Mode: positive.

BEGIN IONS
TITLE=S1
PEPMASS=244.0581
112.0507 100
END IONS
Best ion formula, uncertain: C8H10N3O6+. Collision energy 27.5.
Assigned peaks: 112.0507 C4H6N3O+

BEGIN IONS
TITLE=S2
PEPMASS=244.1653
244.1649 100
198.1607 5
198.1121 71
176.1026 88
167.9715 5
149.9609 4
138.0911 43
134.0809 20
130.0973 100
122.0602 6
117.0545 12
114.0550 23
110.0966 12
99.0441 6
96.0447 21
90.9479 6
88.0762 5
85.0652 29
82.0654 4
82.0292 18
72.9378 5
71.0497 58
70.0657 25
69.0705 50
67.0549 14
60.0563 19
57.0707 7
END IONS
Best ion formula, uncertain: C11H22N3O3+. Collision energy 27.5.
Assigned peaks: 244.1649 C11H22N3O3+ (precursor); 198.1607 C10H20N3O+; 198.1121 C10H16NO3+; 176.1026 C6H14N3O3+; 138.0911 C8H12NO+; 134.0809 C5H12NO3+; 130.0973 C5H12N3O+; 122.0602 C7H8NO+; 117.0545 C5H9O3+; 114.0550 C5H8NO2+; 110.0966 C7H12N+; 99.0441 C5H7O2+; 96.0447 C5H6NO+; 88.0762 C4H10NO+; 85.0652 C5H9O+; 82.0654 C5H8N+; 82.0292 C4H4NO+; 71.0497 C4H7O+; 70.0657 C4H8N+; 69.0705 C5H9+; 67.0549 C5H7+; 57.0707 C4H9+

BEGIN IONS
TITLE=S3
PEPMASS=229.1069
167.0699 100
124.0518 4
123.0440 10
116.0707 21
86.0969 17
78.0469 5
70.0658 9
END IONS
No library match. No confident formula. Low-mass fragments fit 123.0440 C7H7O2+, 86.0969 C5H12N+. Collision energy 27.5.

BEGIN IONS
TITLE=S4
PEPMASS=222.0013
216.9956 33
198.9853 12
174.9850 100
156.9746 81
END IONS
Reads as inorganic or metal-containing ion. Collision energy 27.5.

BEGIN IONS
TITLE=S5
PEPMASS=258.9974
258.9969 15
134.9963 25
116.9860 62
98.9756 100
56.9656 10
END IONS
Reads as inorganic or metal-containing ion. Collision energy 27.5.

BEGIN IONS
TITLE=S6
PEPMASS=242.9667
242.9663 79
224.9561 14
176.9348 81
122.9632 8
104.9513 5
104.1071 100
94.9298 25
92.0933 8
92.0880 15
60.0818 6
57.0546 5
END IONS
Reads as inorganic or metal-containing ion. Collision energy 27.5.

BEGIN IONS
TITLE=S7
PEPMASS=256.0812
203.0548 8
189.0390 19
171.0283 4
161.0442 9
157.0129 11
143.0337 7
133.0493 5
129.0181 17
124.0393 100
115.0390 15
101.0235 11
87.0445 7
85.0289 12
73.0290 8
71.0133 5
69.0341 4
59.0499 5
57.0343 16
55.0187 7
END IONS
[M+H]+ of C11H13NO6; best candidate, uncertain: ribosylnicotinic acid, O=C([O-])c1ccc[n+](C2OC(CO)C(O)C2O)c1. Collision energy 27.5.
Assigned peaks: 203.0548 C8H11O6+; 189.0390 C7H9O6+; 171.0283 C7H7O5+; 161.0442 C6H9O5+; 157.0129 C6H5O5+; 143.0337 C6H7O4+; 133.0493 C5H9O4+; 129.0181 C5H5O4+; 124.0393 C6H6NO2+; 115.0390 C5H7O3+; 101.0235 C4H5O3+; 87.0445 C4H7O2+; 85.0289 C4H5O2+; 73.0290 C3H5O2+; 71.0133 C3H3O2+; 69.0341 C4H5O+; 59.0499 C3H7O+; 57.0343 C3H5O+; 55.0187 C3H3O+
Structure candidates for C11H13NO6 [M+H]+, most likely first: ribosylnicotinic acid, O=C([O-])c1ccc[n+](C2OC(CO)C(O)C2O)c1 (0.64); O=C([O-])c1ccc[n+](C2OCC(O)C(O)C2O)c1 (0.06); something else (0.30)

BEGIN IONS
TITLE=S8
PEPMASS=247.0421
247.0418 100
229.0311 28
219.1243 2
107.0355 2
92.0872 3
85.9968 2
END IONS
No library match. No confident formula. Precursor loses H2O to 229.0311. Low-mass fragments fit 107.0355 C4H3N4+. Collision energy 27.5.

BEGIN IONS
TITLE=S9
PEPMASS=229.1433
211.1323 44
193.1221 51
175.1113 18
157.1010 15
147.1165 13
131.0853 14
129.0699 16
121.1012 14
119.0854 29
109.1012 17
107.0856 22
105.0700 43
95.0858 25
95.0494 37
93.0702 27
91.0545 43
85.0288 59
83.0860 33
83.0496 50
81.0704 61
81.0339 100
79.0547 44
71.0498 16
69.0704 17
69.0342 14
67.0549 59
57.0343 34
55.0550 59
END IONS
[M+H]+ of C12H20O4; best candidate, uncertain: 9,12-Dioxo-dodecanoic acid, O=CCCC(=O)CCCCCCCC(=O)O. Collision energy 27.5.
Assigned peaks: 211.1323 C12H19O3+; 193.1221 C12H17O2+; 175.1113 C12H15O+; 157.1010 C12H13+; 147.1165 C11H15+; 131.0853 C10H11+; 129.0699 C10H9+; 121.1012 C9H13+; 119.0854 C9H11+; 109.1012 C8H13+; 107.0856 C8H11+; 105.0700 C8H9+; 95.0858 C7H11+; 95.0494 C6H7O+; 93.0702 C7H9+; 91.0545 C7H7+; 85.0288 C4H5O2+; 83.0860 C6H11+; 83.0496 C5H7O+; 81.0704 C6H9+; 81.0339 C5H5O+; 79.0547 C6H7+; 71.0498 C4H7O+; 69.0704 C5H9+; 69.0342 C4H5O+; 67.0549 C5H7+; 57.0343 C3H5O+; 55.0550 C4H7+
Structure candidates for C12H20O4 [M+H]+, most likely first: 9,12-Dioxo-dodecanoic acid, O=CCCC(=O)CCCCCCCC(=O)O (0.59); 8-[3-(2-oxoethyl)oxiran-2-yl]octanoic acid, O=CCC1OC1CCCCCCCC(=O)O (0.04); something else (0.37)

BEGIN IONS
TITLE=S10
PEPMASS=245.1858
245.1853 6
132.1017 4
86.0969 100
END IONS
[M+H]+ of C12H24N2O3; a weak lead is Leucylleucine, CC(C)CC(N)C(=O)NC(CC(C)C)C(=O)O or something close to it. Collision energy 27.5.
Assigned peaks: 245.1853 C12H25N2O3+ (precursor); 132.1017 C6H14NO2+; 86.0969 C5H12N+
Structure candidates for C12H24N2O3 [M+H]+, most likely first: Leucylleucine, CC(C)CC(N)C(=O)NC(CC(C)C)C(=O)O (0.55); H-Leu-Ile-OH, CCC(C)C(NC(=O)C(N)CC(C)C)C(=O)O (0.05); H-Ile-Leu-OH, CCC(C)C(N)C(=O)NC(CC(C)C)C(=O)O (0.04); Isoleucylisoleucine, CCC(C)C(N)C(=O)NC(C(=O)O)C(C)CC (0.03); something else (0.33)

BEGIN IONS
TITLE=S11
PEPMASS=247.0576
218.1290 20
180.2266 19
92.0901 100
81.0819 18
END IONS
Best ion formula, uncertain: C6H16O8P+. Much of the strong signal is not assigned to this ion. Collision energy 27.5.

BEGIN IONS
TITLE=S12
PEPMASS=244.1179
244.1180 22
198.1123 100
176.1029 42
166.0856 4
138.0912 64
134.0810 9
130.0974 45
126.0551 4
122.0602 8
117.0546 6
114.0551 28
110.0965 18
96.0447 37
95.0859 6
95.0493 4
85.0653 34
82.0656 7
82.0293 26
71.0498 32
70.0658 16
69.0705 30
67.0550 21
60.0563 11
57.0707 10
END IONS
Ion C11H18NO5+, likely [M+H]+ of C11H17NO5; structure open. Collision energy 27.5.
Assigned peaks: 244.1180 C11H18NO5+ (precursor); 198.1123 C10H16NO3+; 166.0856 C9H12NO2+; 138.0912 C8H12NO+; 134.0810 C5H12NO3+; 126.0551 C6H8NO2+; 122.0602 C7H8NO+; 117.0546 C5H9O3+; 114.0551 C5H8NO2+; 110.0965 C7H12N+; 96.0447 C5H6NO+; 95.0859 C7H11+; 95.0493 C6H7O+; 85.0653 C5H9O+; 82.0656 C5H8N+; 82.0293 C4H4NO+; 71.0498 C4H7O+; 70.0658 C4H8N+; 69.0705 C5H9+; 67.0550 C5H7+; 57.0707 C4H9+

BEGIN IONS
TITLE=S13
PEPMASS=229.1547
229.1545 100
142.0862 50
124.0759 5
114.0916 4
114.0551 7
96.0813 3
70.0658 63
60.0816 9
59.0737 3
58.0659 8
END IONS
[M]+ of C11H21N2O3; best candidate, uncertain: Tmap, CC(C(=O)N1CCCC1C(=O)[O-])[N+](C)(C)C. Collision energy 27.5.
Assigned peaks: 229.1545 C11H21N2O3+ (precursor); 142.0862 C7H12NO2+; 124.0759 C7H10NO+; 114.0916 C6H12NO+; 114.0551 C5H8NO2+; 96.0813 C6H10N+; 70.0658 C4H8N+; 60.0816 C3H10N+; 58.0659 C3H8N+
Structure candidates for C11H20N2O3 [M]+, most likely first: Tmap, CC(C(=O)N1CCCC1C(=O)[O-])[N+](C)(C)C (0.70); something else (0.30)

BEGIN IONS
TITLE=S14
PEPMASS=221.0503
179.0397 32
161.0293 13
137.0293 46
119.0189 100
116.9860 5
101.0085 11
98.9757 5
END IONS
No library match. No confident formula. Precursor loses C2H2O to 179.0397, C2H4O2 to 161.0293. Collision energy 27.5.

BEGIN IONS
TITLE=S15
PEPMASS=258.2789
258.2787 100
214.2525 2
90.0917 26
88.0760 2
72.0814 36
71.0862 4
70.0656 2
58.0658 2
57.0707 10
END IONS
[M]+ of C16H36NO; a weak lead is dodecyl-(2-hydroxyethyl)-dimethylazanium, CCCCCCCCCCCC[N+](C)(C)CCO or something close to it. Class: Organonitrogen compounds. Collision energy 27.5.
Assigned peaks: 258.2787 C16H36NO+ (precursor); 214.2525 C14H32N+; 90.0917 C4H12NO+; 88.0760 C4H10NO+; 72.0814 C4H10N+; 71.0862 C5H11+; 70.0656 C4H8N+; 58.0658 C3H8N+; 57.0707 C4H9+
Structure candidates for C16H36NO [M]+, most likely first: dodecyl-(2-hydroxyethyl)-dimethylazanium, CCCCCCCCCCCC[N+](C)(C)CCO (0.68); something else (0.32)

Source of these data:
Organism listed for the study: Crataegus pinnatifida
Acquired on: Q Exactive
Study: Reference metabolome of Crataegus pinnatifida, several tissues, redundant spectra removed
